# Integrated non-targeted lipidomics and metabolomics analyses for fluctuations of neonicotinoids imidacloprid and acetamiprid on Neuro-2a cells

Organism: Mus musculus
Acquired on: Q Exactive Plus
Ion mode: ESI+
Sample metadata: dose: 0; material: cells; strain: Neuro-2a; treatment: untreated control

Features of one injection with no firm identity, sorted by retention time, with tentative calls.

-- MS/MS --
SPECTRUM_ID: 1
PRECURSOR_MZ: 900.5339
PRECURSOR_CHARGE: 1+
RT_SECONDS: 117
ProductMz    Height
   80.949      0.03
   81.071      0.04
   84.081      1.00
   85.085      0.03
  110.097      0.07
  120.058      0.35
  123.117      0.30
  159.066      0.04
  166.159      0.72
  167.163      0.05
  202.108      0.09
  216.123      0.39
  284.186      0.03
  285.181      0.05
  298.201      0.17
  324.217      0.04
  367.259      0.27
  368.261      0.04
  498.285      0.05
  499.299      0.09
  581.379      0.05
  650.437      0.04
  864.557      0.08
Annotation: Fragments with one fitting formula: 166.159 C11H20N+, 110.097 C7H12N+, 84.081 C5H10N+. Often a marker: 84.081 (lysine or pipecolate immonium); isomers are possible.

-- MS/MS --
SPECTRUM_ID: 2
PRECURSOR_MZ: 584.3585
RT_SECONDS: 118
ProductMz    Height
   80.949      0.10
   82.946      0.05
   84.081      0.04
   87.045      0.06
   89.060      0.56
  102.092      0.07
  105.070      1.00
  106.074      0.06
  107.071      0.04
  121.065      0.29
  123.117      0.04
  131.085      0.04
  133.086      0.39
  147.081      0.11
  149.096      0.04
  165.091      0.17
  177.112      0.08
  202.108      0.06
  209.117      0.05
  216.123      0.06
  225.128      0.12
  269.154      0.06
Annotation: Formula candidates: C34H50NO7+, score 0.73. Assuming C34H50NO7+: assigned ions: 269.154 C18H21O2+, 225.128 C16H17O+, 209.117 C12H17O3+, 202.108 C9H16NO4+, 165.091 C10H13O2+, 149.096 C10H13O+, 147.081 C10H11O+, 121.065 C8H9O+, 105.070 C8H9+, 102.092 C5H12NO+, 87.045 C4H7O2+, 84.081 C5H10N+.

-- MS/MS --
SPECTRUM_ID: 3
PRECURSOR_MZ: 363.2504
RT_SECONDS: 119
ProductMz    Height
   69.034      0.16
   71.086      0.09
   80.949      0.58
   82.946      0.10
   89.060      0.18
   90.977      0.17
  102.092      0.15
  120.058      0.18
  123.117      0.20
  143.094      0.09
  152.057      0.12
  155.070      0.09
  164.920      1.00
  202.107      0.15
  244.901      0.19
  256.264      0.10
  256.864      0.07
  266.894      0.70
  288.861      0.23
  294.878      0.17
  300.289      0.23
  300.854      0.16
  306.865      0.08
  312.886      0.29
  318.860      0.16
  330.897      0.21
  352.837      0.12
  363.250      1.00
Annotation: Fragments with one fitting formula: 102.092 C5H12NO+, 89.060 C4H9O2+, 71.086 C5H11+, 69.034 C4H5O+. Often a marker: 89.060 (polyethylene glycol unit); isomers are possible.

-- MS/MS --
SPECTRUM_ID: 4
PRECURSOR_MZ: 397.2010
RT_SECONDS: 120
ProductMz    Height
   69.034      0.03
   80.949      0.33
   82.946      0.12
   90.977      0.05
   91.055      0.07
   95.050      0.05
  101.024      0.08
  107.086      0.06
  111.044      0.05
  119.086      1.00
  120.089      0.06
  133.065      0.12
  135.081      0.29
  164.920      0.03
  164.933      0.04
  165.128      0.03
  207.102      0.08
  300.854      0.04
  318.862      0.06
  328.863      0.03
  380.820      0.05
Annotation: Fragments with one fitting formula: 119.086 C9H11+, 107.086 C8H11+, 101.024 C4H5O3+, 95.050 C6H7O+, 91.055 C7H7+.

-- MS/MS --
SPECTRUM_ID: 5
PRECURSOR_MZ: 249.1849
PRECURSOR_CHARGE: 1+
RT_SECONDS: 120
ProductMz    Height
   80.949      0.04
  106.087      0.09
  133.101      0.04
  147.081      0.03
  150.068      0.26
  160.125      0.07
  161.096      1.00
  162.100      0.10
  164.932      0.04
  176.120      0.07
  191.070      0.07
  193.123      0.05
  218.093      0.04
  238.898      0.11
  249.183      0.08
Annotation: Likely formula C16H24O2 ([M+H]+, ion C16H25O2+). Confidence 0.84.
Peaks: 150.068: C9H10O2+•; 161.096: C11H13O+ (loss of C5H12O); 193.123: C12H17O2+ (loss of C4H8); 249.183: precursor

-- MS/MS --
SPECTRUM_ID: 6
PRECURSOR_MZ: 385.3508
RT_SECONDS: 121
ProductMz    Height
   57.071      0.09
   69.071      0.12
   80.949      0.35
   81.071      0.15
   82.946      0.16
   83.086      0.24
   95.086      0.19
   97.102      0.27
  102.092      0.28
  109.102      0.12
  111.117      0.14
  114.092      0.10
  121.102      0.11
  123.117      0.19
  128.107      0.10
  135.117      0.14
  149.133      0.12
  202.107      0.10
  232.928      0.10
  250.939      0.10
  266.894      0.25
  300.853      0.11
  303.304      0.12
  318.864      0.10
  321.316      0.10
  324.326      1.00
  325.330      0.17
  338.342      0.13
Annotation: Best ion formula, uncertain: C23H46NO3+. The selected precursor is its M+1 isotope peak. Confidence 0.89.

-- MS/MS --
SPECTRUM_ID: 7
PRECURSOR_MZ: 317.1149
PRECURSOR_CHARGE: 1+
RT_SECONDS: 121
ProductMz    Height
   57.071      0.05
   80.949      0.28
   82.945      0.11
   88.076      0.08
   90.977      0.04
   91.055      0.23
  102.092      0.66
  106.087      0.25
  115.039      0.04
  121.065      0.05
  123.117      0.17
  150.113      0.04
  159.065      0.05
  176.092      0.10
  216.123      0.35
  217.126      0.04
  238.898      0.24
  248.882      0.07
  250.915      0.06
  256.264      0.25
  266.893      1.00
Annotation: Fragments with one fitting formula: 121.065 C8H9O+, 106.087 C4H12NO2+, 102.092 C5H12NO+, 91.055 C7H7+, 88.076 C4H10NO+, 57.071 C4H9+. Often a marker: 91.055 (benzyl or tropylium); isomers are possible.

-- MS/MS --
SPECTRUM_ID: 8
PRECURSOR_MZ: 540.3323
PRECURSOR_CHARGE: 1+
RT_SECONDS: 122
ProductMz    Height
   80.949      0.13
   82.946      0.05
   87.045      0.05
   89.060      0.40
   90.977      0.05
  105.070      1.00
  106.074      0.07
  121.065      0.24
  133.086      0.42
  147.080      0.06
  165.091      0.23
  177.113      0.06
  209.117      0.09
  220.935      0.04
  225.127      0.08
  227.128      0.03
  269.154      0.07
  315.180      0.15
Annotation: Fragments with one fitting formula: 121.065 C8H9O+, 105.070 C8H9+, 89.060 C4H9O2+. Often a marker: 89.060 (polyethylene glycol unit); isomers are possible.

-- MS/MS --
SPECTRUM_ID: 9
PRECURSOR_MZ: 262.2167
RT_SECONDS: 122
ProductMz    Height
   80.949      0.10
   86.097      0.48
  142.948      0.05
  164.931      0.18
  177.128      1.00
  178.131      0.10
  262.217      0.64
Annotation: Likely formula C17H27NO ([M+H]+, ion C17H28NO+). Confidence 0.73.
Peaks: 86.097: C5H12N+; 177.128: C12H17O+ (loss of C5H11N); 262.217: precursor

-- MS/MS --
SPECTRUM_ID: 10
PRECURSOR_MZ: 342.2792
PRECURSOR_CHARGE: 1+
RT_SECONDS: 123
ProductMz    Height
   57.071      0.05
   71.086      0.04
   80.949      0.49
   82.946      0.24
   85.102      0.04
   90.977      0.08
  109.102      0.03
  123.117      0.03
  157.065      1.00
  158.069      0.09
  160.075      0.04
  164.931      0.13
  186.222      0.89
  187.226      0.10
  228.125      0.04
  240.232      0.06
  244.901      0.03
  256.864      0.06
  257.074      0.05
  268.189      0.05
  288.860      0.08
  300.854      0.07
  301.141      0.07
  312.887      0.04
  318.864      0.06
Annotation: Likely formula C23H35NO ([M+H]+, ion C23H36NO+). Confidence 0.80.
Ranked candidates for C23H35NO [M+H]+: 0.17 CCCCCCCCCCCCNCc1c(O)ccc2ccccc12 (in silico); 0.83 none of these
Peaks: 57.071: C4H9+; 71.086: C5H11+; 85.102: C6H13+; 157.065: C11H9O+; 186.222: C12H28N+; 240.232: C15H30NO+

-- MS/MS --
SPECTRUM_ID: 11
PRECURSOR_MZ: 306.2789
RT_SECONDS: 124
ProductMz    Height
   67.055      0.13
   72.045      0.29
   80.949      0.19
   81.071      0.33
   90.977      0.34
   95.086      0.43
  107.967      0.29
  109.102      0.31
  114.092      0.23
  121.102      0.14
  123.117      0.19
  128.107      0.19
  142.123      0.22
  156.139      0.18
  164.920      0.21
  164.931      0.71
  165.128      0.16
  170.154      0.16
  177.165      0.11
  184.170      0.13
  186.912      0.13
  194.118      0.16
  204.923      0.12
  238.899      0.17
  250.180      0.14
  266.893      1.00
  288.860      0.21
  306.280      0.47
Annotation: Best ion formula, uncertain: C20H36NO+.

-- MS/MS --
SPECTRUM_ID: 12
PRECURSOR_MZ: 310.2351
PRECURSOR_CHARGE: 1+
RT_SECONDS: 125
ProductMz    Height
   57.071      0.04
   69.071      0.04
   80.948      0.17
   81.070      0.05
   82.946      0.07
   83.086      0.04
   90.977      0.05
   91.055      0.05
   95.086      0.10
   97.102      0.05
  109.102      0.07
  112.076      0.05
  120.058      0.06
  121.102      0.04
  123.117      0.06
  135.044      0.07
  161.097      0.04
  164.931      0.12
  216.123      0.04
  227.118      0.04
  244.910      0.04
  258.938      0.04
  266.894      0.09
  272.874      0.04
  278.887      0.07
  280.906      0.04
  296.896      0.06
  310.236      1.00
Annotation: Composition C16H33NNaO3+; not identified further. Another ion of the same compound would help confirm this.

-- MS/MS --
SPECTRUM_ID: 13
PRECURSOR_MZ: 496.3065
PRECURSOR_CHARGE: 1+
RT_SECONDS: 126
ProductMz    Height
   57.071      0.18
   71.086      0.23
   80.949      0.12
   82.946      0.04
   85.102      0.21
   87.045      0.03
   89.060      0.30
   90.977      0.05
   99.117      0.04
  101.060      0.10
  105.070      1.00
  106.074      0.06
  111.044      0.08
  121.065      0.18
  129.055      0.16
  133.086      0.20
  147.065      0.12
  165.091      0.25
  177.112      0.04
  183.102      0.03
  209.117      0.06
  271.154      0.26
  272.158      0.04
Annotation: Fragments with one fitting formula: 133.086 C6H13O3+, 129.055 C6H9O3+, 121.065 C8H9O+, 111.044 C6H7O2+, 105.070 C8H9+, 101.060 C5H9O2+, 89.060 C4H9O2+, 85.102 C6H13+, 71.086 C5H11+, 57.071 C4H9+. Often a marker: 133.086 (polyethylene glycol unit), 89.060 (polyethylene glycol unit); isomers are possible.

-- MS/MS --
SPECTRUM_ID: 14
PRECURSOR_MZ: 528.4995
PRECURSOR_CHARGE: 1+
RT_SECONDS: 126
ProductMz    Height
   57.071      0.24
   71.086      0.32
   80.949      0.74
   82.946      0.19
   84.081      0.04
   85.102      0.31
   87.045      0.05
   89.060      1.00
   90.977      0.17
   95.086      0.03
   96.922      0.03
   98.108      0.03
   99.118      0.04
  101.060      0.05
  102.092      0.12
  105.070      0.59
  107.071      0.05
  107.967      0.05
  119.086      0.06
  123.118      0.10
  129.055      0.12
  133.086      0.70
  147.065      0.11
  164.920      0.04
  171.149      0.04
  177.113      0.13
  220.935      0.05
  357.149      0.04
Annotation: Best ion formula, uncertain: C32H66NO4+. Another ion of the same compound would help confirm this. Confidence 0.76.
Peaks: 57.071: C4H9+; 71.086: C5H11+; 85.102: C6H13+; 87.045: C4H7O2+; 101.060: C5H9O2+; 105.070: C8H9+; 107.071: C4H11O3+; 119.086: C9H11+; 129.055: C6H9O3+; 147.065: C6H11O4+

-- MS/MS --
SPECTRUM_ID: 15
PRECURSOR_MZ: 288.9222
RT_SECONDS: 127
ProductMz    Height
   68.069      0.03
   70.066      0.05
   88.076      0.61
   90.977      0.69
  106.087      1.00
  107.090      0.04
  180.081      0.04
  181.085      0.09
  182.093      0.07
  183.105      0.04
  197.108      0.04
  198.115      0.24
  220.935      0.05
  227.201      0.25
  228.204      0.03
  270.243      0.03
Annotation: Reads as inorganic or metal-containing ion. Confidence 0.80.

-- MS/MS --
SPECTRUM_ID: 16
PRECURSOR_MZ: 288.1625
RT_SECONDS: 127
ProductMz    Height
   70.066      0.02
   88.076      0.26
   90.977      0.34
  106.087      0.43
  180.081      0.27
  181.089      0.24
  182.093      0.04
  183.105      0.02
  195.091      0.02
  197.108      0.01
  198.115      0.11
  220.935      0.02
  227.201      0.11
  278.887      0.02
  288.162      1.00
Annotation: Fragments with one fitting formula: 106.087 C4H12NO2+, 88.076 C4H10NO+.

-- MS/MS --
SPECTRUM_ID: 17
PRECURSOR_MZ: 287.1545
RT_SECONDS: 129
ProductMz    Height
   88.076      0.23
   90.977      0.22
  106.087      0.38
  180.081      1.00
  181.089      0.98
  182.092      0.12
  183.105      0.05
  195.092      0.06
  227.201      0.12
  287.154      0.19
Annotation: Likely formula C20H18N2 ([M+H]+, ion C20H19N2+). Confidence 0.83.
Peaks: 180.081: C13H10N+; 181.089: C13H11N+•; 195.092: C13H11N2+ (loss of C7H8); 287.154: precursor

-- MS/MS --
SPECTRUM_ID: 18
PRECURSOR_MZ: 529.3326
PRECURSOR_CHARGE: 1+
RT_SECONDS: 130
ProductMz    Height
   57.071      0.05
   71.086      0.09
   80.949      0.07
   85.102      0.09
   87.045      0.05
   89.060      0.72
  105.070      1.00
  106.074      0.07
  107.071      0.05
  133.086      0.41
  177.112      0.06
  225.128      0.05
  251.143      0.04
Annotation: Fragments with one fitting formula: 105.070 C8H9+, 89.060 C4H9O2+, 87.045 C4H7O2+, 85.102 C6H13+, 71.086 C5H11+, 57.071 C4H9+. Often a marker: 89.060 (polyethylene glycol unit); isomers are possible.

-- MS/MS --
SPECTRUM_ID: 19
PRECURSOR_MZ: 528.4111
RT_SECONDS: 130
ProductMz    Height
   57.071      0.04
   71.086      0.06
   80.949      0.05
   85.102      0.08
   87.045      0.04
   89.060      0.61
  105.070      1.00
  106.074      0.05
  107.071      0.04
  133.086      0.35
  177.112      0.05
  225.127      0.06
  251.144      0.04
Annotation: Likely formula C26H54O9 ([M+NH4]+, ion C26H58NO9+). Confidence 0.89.
Ranked candidates for C26H54O9 [M+NH4]+: 0.50 CCCCCCCCCCOCCOCCOCCOCCOCCOCCOCCOCCO; 0.04 CC(C)CCCCCCCOCCOCCOCCOCCOCCOCCOCCOCCO; 0.46 none of these
Peaks: 57.071: C4H9+; 71.086: C5H11+; 85.102: C6H13+; 87.045: C4H7O2+; 89.060: C4H9O2+; 105.070: C8H9+; 133.086: C6H13O3+; 177.112: C8H17O4+
